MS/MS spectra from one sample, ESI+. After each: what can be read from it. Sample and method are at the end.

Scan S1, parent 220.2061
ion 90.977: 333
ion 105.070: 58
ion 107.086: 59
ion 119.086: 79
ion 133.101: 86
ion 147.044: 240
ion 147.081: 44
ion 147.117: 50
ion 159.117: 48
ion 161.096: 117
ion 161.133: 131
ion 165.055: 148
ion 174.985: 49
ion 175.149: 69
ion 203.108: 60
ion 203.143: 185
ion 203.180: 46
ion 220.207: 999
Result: Best ion formula, uncertain: C15H26N+. Elutes at 506 s.

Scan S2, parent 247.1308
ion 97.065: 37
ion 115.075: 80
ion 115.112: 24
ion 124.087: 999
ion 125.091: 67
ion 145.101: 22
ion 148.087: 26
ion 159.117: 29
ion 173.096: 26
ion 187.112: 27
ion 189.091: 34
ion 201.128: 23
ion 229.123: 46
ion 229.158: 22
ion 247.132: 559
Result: Best ion formula, uncertain: C13H20NaO3+. Another ion of the same compound would help confirm this. Elutes at 507 s.
Annotated peaks: 115.075: C6H11O2+ | 247.132: C13H20NaO3+ precursor

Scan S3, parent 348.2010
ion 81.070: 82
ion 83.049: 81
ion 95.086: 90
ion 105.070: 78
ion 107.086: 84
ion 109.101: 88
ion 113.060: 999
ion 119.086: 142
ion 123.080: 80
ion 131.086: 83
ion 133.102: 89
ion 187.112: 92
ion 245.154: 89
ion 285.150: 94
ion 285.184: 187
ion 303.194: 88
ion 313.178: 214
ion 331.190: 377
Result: Best ion formula, uncertain: C16H30NO7+. This scan alone may not settle the call. Elutes at 508 s.
Ranked candidates for C16H26O7 [M+NH4]+: Tetraethylene glycol dimethacrylate, C=C(C)C(=O)OCCOCCOCCOCCOC(=O)C(=C)C (0.21) | something else (0.79)
Annotated peaks: 81.070: C6H9+ | 83.049: C5H7O+ | 95.086: C7H11+ | 105.070: C8H9+ | 107.086: C8H11+ | 109.101: C8H13+ | 113.060: C6H9O2+ | 119.086: C9H11+ | 123.080: C8H11O+ | 131.086: C10H11+ | 133.102: C10H13+ | 187.112: C13H15O+

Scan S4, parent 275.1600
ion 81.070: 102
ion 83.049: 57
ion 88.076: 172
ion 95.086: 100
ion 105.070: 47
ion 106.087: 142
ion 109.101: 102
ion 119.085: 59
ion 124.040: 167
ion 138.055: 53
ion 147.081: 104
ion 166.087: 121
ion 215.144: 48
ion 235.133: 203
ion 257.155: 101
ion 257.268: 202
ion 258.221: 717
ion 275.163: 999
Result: By mass alone: 119.085 C9H11+, 109.101 C8H13+, 106.087 C4H12NO2+, 105.070 C8H9+, 95.086 C7H11+, 88.076 C4H10NO+, 81.070 C6H9+. Elutes at 508 s.

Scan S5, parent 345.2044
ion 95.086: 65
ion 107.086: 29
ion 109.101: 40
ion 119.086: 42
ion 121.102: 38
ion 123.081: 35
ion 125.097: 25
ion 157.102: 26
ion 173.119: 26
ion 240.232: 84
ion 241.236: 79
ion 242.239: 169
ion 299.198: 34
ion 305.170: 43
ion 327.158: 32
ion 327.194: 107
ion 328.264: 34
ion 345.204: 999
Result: Best ion formula, uncertain: C21H29O4+. This scan alone may not settle the call. Elutes at 509 s.
Annotated peaks: 95.086: C7H11+ | 107.086: C8H11+ | 109.101: C8H13+ | 119.086: C9H11+ | 121.102: C9H13+ | 123.081: C8H11O+ | 125.097: C8H13O+ | 157.102: C12H13+ | 327.194: C21H27O3+ (H2O lost) | 345.204: C21H29O4+ precursor

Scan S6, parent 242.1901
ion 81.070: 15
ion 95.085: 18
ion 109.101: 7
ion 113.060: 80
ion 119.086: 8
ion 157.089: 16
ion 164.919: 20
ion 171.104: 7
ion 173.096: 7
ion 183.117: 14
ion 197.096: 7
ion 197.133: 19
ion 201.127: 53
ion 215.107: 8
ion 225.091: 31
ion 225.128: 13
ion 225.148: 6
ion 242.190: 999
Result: Neutral losses: C2H7N to 197.133, C3H9N to 183.117. By mass alone: 119.086 C9H11+, 109.101 C8H13+, 95.085 C7H11+, 81.070 C6H9+. Elutes at 515 s.

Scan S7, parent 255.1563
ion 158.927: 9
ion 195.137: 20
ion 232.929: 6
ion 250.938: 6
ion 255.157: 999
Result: Ion formula C12H24NaO4+; adduct and structure open. Elutes at 515 s.

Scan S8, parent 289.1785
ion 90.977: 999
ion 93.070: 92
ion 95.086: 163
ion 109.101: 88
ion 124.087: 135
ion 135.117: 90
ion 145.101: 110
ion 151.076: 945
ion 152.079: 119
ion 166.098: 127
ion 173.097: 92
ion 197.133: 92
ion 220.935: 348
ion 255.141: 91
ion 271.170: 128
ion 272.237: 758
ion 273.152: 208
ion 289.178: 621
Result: Ion formula C18H25O3+; adduct and structure open. Elutes at 515 s.

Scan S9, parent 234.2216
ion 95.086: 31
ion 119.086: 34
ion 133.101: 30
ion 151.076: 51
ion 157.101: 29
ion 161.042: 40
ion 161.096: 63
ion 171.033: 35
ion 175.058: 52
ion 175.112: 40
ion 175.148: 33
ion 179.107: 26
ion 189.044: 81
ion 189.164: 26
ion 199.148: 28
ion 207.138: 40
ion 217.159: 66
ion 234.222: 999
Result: Best ion formula, uncertain: C16H28N+. This spectrum alone may not be enough to confirm it. Elutes at 517 s.

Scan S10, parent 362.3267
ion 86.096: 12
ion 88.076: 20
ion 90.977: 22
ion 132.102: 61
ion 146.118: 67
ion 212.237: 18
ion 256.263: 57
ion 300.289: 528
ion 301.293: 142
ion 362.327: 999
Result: Likely formula C20H43NO4 ([M+H]+, ion C20H44NO4+). Class: Organonitrogen compounds. Elutes at 527 s.
Ranked candidates for C20H43NO4 [M+H]+: CCCCCCCCCCCCN(CCOCCO)CCOCCO (0.36) | something else (0.64)
Annotated peaks: 132.102: C6H14NO2+ | 146.118: C7H16NO2+ | 256.263: C16H34NO+ | 300.289: C18H38NO2+ (C2H6O2 lost) | 362.327: C20H44NO4+ precursor

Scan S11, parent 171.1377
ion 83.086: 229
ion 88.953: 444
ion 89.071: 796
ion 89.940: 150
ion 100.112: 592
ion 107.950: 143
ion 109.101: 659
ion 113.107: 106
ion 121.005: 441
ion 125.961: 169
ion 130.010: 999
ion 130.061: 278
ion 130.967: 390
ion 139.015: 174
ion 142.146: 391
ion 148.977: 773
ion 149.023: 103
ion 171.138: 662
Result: Likely formula C10H18O2 ([M+H]+, ion C10H19O2+). Some main peaks are unassigned, so the spectrum may be mixed. Elutes at 528 s.

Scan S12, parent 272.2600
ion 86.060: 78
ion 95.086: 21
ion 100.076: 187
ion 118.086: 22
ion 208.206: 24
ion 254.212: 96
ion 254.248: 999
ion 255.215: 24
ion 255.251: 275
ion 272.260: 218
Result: Likely formula C16H33NO2 ([M+H]+, ion C16H34NO2+). Elutes at 531 s.
Ranked candidates for C16H33NO2 [M+H]+: CCCCCCCCCCCCN1CCOC(O)C1 (in silico) (0.11) | something else (0.89)
Annotated peaks: 86.060: C4H8NO+ | 100.076: C5H10NO+ | 254.248: C16H32NO+ (H2O lost) | 272.260: C16H34NO2+ precursor

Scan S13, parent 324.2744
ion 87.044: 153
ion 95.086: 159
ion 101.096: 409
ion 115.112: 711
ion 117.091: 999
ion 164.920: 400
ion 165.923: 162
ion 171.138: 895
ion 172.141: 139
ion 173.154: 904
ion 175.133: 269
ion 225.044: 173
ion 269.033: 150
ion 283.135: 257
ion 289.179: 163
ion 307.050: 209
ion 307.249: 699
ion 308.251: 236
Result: Neutral losses: NH3 to 307.249. By mass alone: 95.086 C7H11+, 87.044 C4H7O2+. Elutes at 531 s.

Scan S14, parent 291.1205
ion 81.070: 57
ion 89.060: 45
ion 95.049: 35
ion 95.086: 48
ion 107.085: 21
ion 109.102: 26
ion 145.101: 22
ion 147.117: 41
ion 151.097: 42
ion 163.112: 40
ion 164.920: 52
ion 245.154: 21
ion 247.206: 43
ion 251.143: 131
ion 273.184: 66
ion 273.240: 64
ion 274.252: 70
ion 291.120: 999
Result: Best ion formula, uncertain: C14H20NaO5+. This spectrum alone may not be enough to confirm it. Elutes at 532 s.
Annotated peaks: 81.070: C6H9+ | 89.060: C4H9O2+ | 95.049: C6H7O+ | 95.086: C7H11+ | 107.085: C8H11+ | 109.102: C8H13+ | 145.101: C11H13+ | 147.117: C11H15+ | 151.097: C6H15O4+ | 163.112: C11H15O+ | 291.120: C14H20NaO5+ precursor

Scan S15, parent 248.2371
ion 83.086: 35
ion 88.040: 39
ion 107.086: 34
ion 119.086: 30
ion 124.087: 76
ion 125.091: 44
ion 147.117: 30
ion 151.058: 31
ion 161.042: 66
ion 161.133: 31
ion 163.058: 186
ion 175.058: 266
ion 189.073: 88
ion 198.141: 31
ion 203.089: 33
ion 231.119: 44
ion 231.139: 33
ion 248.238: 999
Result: By mass alone: 161.133 C12H17+, 147.117 C11H15+, 119.086 C9H11+, 107.086 C8H11+, 83.086 C6H11+. Elutes at 532 s.

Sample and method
Source given for the study: environmental samples
Acquired on: Q Exactive
Preparation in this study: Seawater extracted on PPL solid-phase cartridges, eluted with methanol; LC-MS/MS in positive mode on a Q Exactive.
Sample: method: positive mode; extract: PPL solid-phase extraction; material: seawater dissolved organic matter
Data set: Marine DOM Hawaii K-Bay Survey
